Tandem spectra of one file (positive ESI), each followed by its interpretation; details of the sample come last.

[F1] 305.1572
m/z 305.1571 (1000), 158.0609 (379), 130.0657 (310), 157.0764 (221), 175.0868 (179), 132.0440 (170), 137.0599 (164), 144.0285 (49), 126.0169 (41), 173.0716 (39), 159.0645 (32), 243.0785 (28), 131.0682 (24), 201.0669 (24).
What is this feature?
Fragments with one fitting formula: 137.0599 C8H9O2+. RT 2.5 min.

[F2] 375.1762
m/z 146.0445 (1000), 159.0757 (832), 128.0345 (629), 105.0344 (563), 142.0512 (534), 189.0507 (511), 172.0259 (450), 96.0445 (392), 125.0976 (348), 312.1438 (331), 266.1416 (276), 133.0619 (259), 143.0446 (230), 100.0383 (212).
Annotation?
Fragments with one fitting formula: 128.0345 C5H6NO3+, 96.0445 C5H6NO+. RT 2.6 min.

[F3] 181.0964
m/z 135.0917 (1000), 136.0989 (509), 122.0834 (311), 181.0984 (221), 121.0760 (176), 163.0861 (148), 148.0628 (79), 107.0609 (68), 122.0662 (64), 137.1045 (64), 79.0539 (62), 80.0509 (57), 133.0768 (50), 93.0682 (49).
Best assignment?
Losses from the precursor: H2O to 163.0861, CH2O2 to 135.0917, C2H4O2 to 121.0760. Fragments with one fitting formula: 135.0917 C8H11N2+, 121.0760 C7H9N2+, 107.0609 C6H7N2+. RT 2.6 min.

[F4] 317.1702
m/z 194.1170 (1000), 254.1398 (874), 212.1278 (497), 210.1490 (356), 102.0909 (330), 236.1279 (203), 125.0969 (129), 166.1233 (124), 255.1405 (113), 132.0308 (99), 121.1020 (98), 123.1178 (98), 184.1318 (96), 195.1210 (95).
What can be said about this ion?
Fragments with one fitting formula: 166.1233 C10H16NO+, 125.0969 C8H13O+, 121.1020 C9H13+. RT 2.6 min.

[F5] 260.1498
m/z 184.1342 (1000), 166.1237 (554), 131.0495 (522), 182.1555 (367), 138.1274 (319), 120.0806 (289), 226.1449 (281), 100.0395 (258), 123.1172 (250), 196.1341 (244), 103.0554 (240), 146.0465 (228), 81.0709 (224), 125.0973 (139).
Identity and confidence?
Losses from the precursor: CH2O2 + H2O to 196.1341. Fragments with one fitting formula: 146.0465 C6H4N5+, 123.1172 C9H15+, 100.0395 C4H6NO2+. RT 2.7 min.

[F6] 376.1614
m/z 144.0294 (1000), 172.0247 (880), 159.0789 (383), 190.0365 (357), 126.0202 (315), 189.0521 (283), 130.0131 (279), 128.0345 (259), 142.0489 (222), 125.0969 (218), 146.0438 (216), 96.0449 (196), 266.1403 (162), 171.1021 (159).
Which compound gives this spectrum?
Fragments with one fitting formula: 172.0247 C6H6NO5+, 171.1021 C9H15O3+, 144.0294 C5H6NO4+, 128.0345 C5H6NO3+, 125.0969 C8H13O+, 96.0449 C5H6NO+. RT 2.7 min.

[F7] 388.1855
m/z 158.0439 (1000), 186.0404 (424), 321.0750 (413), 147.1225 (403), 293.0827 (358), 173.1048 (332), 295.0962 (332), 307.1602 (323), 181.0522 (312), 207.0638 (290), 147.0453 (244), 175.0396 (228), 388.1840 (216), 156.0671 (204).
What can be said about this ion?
Not annotated. RT 2.7 min.

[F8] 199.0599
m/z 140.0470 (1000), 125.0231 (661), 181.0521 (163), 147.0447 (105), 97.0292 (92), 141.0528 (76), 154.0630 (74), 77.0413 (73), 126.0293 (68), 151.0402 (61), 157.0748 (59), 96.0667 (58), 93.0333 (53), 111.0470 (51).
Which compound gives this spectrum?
[M+H]+ of C9H10O5, probably Syringic acid, COc1cc(C(=O)O)cc(OC)c1O. Class: Benzene and substituted derivatives. Estimated probability 0.71. RT 2.7 min.
Assigned peaks: 151.0402: C8H7O3+ loss of CH4O2; 140.0470: C7H8O3+•; 125.0231: C6H5O3+ loss of C3H6O2; 97.0292: C5H5O2+; 93.0333: C6H5O+
Chance of each structure for C9H10O5 [M+H]+: Syringic acid, COc1cc(C(=O)O)cc(OC)c1O: 0.71; something else: 0.29

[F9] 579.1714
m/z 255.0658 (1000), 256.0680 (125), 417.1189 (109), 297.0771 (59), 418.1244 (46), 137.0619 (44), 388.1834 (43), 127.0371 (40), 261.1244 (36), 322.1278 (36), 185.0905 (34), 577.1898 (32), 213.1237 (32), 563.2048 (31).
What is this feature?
Losses from the precursor: C6H10O5 to 417.1189, C12H20O10 to 255.0658. RT 2.7 min.

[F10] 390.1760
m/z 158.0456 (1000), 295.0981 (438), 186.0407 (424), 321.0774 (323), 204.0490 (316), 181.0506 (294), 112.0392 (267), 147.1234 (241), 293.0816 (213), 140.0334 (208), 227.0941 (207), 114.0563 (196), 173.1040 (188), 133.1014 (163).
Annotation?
Ion formula probably C17H28NO9+. RT 2.7 min.

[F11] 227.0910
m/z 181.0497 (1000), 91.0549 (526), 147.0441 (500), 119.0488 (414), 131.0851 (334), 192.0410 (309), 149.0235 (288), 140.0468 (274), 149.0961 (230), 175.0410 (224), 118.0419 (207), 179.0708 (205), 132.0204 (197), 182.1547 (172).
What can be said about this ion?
Ion formula probably C11H15O5+. This spectrum alone may not be enough to confirm it. Estimated probability 0.72. RT 2.8 min.
Assigned peaks: 181.0497: C9H9O4+ loss of C2H6O; 179.0708: C10H11O3+ loss of CH4O2; 149.0961: C10H13O+ loss of CH2O4; 149.0235: C8H5O3+ loss of C3H10O2; 147.0441: C9H7O2+ loss of C2H8O3; 140.0468: C7H8O3+•; 131.0851: C10H11+ loss of CH4O5; 119.0488: C8H7O+; 118.0419: C8H6O+•; 91.0549: C7H7+
Chance of each structure for C11H14O5 [M+H]+: COc1cc(C(=O)CCO)cc(OC)c1O: 0.31; something else: 0.69

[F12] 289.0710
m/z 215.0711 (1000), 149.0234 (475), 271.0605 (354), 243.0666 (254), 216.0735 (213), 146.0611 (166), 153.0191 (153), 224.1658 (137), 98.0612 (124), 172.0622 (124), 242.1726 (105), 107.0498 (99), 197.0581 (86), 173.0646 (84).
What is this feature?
[M+H]+ of C15H12O6; a weak lead is Dihydrokaempferol, O=C1c2c(O)cc(O)cc2OC(c2ccc(O)cc2)C1O or something close to it. Estimated probability 0.66. RT 2.8 min.
Assigned peaks: 271.0605: C15H11O5+ loss of H2O; 243.0666: C14H11O4+ loss of CH2O2; 215.0711: C13H11O3+ loss of C2H2O3; 153.0191: C7H5O4+; 149.0234: C8H5O3+; 107.0498: C7H7O+

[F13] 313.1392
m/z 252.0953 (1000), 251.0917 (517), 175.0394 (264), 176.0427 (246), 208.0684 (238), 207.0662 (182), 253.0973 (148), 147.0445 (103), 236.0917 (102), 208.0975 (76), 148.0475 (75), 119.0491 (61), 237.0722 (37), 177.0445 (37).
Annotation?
The ion is C14H21N2O6+. A better scan would help confirm this. Some main peaks are unassigned, so the spectrum may be mixed. RT 2.8 min.

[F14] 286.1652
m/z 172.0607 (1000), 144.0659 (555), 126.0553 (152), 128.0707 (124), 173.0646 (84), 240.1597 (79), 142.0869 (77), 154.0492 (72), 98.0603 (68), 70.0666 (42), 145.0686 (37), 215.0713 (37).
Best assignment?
Ion formula probably C14H24NO5+. Estimated probability 0.75. RT 2.9 min.
Assigned peaks: 240.1597: C13H22NO3+ loss of CH2O2; 172.0607: C7H10NO4+; 144.0659: C6H10NO3+; 142.0869: C7H12NO2+; 128.0707: C6H10NO2+; 126.0553: C6H8NO2+; 98.0603: C5H8NO+

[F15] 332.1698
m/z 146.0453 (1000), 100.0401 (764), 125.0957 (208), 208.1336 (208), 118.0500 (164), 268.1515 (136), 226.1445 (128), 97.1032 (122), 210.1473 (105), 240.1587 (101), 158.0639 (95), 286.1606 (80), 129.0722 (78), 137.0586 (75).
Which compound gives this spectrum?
Ion formula probably C15H26NO7+. A better scan would help confirm this. Estimated probability 0.78. RT 2.9 min.
Assigned peaks: 226.1445: C12H20NO3+; 208.1336: C12H18NO2+; 146.0453: C5H8NO4+; 125.0957: C8H13O+; 118.0500: C4H8NO3+; 100.0401: C4H6NO2+

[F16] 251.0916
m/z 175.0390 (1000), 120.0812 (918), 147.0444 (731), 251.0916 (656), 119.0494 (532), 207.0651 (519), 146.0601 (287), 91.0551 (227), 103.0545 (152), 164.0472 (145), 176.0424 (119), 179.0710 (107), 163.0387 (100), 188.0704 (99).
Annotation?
Losses from the precursor: C5H8O4 to 119.0494. Fragments with one fitting formula: 146.0601 C9H8NO+, 120.0812 C8H10N+, 103.0545 C8H7+. Commonly read as 120.0812 (phenylalanine immonium), though other structures fit. RT 2.9 min.

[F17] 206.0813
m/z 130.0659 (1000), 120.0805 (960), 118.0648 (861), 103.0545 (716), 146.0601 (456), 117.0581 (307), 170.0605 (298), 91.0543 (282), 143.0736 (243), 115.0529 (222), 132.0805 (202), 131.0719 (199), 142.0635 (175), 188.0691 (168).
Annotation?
[M+H]+ of C11H11NO3, probably Indolelactic acid, O=C(O)C(O)Cc1c[nH]c2ccccc12. Class: Indoles and derivatives. Estimated probability 0.83. RT 2.9 min.
Assigned peaks: 170.0605: C11H8NO+ loss of 2 H2O; 146.0601: C9H8NO+ loss of C2H4O2; 143.0736: C10H9N+•; 132.0805: C9H10N+ from *Cc1c[nH]c2ccccc12; 130.0659: C9H8N+ indolylmethyl (quinolinium); 120.0805: C8H10N+ loss of C3H2O3; 118.0648: C8H8N+ from *c1c[nH]c2ccccc12; 117.0581: C8H7N+•; 103.0545: C8H7+; 91.0543: C7H7+
Chance of each structure for C11H11NO3 [M+H]+: Indolelactic acid, O=C(O)C(O)Cc1c[nH]c2ccccc12: 0.83; something else: 0.17

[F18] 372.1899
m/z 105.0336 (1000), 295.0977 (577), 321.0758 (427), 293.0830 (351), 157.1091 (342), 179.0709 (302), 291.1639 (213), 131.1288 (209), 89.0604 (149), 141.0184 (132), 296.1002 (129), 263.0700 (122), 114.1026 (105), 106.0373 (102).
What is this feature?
Fragments with one fitting formula: 157.1091 C6H13N4O+, 141.0184 C6H5O4+, 114.1026 C5H12N3+. RT 2.9 min.

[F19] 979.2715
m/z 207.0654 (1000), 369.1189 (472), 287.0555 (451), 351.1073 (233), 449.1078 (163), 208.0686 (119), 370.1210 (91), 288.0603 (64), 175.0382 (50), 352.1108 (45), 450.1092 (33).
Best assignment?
[M+H]+ of C44H50O25; a weak lead is COc1cc(C=CC(=O)OC2C(OC3C(Oc4c(-c5ccc(O)cc5)oc5cc(OC6OC(CO)C(O)C(O)C6O)cc(O)c5c4=O)OC(CO)C(O)C3O)OC(CO)C(O)C2O)cc(OC)c1O or something close to it. Class: Flavonoids. Estimated probability 0.53. RT 2.9 min.
Assigned peaks: 449.1078: C21H21O11+; 369.1189: C17H21O9+; 287.0555: C15H11O6+; 207.0654: C11H11O4+
Chance of each structure for C44H50O25 [M+H]+: COc1cc(C=CC(=O)OC2C(OC3C(Oc4c(-c5ccc(O)cc5)oc5cc(OC6OC(CO)C(O)C(O)C6O)cc(O)c5c4=O)OC(CO)C(O)C3O)OC(CO)C(O)C2O)cc(OC)c1O: 0.11; COc1cc(C=CC(=O)OC2C(Oc3c(-c4ccc(O)cc4)oc4cc(OC5OC(CO)C(O)C(O)C5OC5OC(CO)C(O)C(O)C5O)cc(O)c4c3=O)OC(CO)C(O)C2O)cc(OC)c1O: 0.10; COc1cc(C=CC(=O)OCC2OC(OC3C(Oc4c(-c5ccc(O)cc5)oc5cc(OC6OC(CO)C(O)C(O)C6O)cc(O)c5c4=O)OC(CO)C(O)C3O)C(O)C(O)C2O)cc(OC)c1O: 0.04; something else: 0.75

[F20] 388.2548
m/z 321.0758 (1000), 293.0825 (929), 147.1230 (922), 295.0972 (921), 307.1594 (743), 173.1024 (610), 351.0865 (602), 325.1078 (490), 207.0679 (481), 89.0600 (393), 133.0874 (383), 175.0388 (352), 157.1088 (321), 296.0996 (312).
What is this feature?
Ion formula probably C16H38NO9+. A better scan would help confirm this. Some main peaks are unassigned, so the spectrum may be mixed. RT 3.0 min.

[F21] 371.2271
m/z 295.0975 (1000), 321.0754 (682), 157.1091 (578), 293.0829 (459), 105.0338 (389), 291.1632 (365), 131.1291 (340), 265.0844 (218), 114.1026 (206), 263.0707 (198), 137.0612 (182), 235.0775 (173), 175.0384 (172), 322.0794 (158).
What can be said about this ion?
Fragments with one fitting formula: 157.1091 C6H13N4O+, 131.1291 C5H15N4+, 114.1026 C5H12N3+. RT 3.0 min.

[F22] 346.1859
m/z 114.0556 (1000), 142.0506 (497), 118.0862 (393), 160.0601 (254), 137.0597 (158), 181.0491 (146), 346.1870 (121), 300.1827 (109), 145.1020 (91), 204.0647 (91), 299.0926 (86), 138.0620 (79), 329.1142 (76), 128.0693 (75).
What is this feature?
Ion formula probably C16H28NO7+. Estimated probability 0.60. RT 3.0 min.
Assigned peaks: 346.1870: C16H28NO7+ precursor; 181.0491: C9H9O4+; 160.0601: C6H10NO4+; 145.1020: C11H13+; 142.0506: C6H8NO3+; 137.0597: C8H9O2+; 118.0862: C5H12NO2+; 114.0556: C5H8NO2+

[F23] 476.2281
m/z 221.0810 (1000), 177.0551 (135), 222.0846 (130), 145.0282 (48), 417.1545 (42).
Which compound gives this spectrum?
Ion formula probably C25H34NO8+. Estimated probability 0.62. RT 3.1 min.
Assigned peaks: 417.1545: C22H25O8+ loss of C3H9N; 221.0810: C12H13O4+; 177.0551: C10H9O3+; 145.0282: C9H5O2+

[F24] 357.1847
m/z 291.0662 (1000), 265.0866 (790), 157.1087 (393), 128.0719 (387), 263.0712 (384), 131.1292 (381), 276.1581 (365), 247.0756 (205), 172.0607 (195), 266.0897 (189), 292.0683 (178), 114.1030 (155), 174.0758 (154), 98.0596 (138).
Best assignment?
Fragments with one fitting formula: 172.0607 C7H10NO4+, 157.1087 C6H13N4O+, 131.1292 C5H15N4+, 114.1030 C5H12N3+. RT 3.1 min.

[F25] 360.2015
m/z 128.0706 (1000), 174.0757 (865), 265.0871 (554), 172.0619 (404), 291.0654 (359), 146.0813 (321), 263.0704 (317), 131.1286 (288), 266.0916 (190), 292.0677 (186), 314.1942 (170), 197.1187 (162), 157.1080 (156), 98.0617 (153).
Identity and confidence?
The ion is C17H30NO7+. A better scan would help confirm this. RT 3.1 min.

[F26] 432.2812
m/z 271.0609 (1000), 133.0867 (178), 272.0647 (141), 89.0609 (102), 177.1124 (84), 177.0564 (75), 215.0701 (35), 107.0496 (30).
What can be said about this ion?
Ion formula probably C18H42NO10+. A better scan would help confirm this. Some main peaks are unassigned, so the spectrum may be mixed. RT 3.1 min.

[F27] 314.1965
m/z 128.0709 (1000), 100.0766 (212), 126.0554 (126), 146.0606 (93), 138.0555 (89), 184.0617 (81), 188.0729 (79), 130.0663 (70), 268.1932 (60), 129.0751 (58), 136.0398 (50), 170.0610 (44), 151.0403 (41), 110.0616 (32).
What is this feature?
C16H28NO5+; most likely C16H27NO5 as [M+H]+. No structure assigned. Estimated probability 0.85. RT 3.1 min.
Assigned peaks: 184.0617: C8H10NO4+; 170.0610: C11H8NO+; 151.0403: C8H7O3+; 146.0606: C9H8NO+; 138.0555: C7H8NO2+; 136.0398: C7H6NO2+; 130.0663: C9H8N+; 128.0709: C6H10NO2+; 126.0554: C6H8NO2+; 100.0766: C5H10NO+

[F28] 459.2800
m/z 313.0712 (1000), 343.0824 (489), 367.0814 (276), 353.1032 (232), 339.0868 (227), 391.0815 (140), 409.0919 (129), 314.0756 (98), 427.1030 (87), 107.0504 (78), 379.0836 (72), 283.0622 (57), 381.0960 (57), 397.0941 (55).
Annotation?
The ion is C20H43O11+. A better scan would help confirm this. Some main peaks are unassigned, so the spectrum may be mixed. RT 3.2 min.

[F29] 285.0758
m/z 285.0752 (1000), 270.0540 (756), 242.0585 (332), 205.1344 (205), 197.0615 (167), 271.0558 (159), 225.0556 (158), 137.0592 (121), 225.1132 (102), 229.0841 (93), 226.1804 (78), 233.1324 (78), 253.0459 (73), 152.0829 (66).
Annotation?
C16H13O5+; most likely C16H12O5 as [M+H]+. No structure assigned. RT 3.2 min.

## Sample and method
Species named by the depositors: Rhinoceros
Acquired on: maXis
Preparation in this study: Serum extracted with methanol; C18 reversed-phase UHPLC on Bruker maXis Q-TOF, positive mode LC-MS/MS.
Study: SD Zoo - Rhino serum - 2020
Tags: Rhino, serum metabolome
MassIVE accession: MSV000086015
